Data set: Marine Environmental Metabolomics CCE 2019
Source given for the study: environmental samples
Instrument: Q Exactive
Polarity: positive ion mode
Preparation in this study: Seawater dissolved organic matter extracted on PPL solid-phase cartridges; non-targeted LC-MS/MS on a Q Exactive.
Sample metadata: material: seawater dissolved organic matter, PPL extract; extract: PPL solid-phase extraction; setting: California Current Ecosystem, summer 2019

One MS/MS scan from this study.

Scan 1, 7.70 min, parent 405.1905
93.0702 19 C7H9+
107.0859 23 C8H11+
109.0652 23 C7H9O+
119.0856 19 C9H11+
143.0855 18 C11H11+
145.1010 21 C11H13+
157.1013 17 C12H13+
169.1005 20
171.1165 21 C13H15+
197.1322 20
211.1126 20 C15H15O+ (loss of C7H14O6)
225.1278 22 C16H17O+ (loss of C6H12O6)
229.1212 18
239.1426 18
253.1237 22 C17H17O2+ (loss of C5H12O5)
267.1382 21 C18H19O2+ (loss of C4H10O5)
281.1536 21
299.1639 20
313.1432 22
327.1593 36 C20H23O4+ (loss of C2H6O3)
341.1745 24
345.1701 18 C20H25O5+ (loss of C2H4O2)
359.1826 18
369.1647 18
369.2100 18
373.1652 23 C21H25O6+ (loss of CH4O)
387.1760 31
405.1911 100 C22H29O7+ precursor
Interpretation: C22H29O7+; most likely C22H28O7 as [M+H]+. No structure assigned. Confidence 0.81.
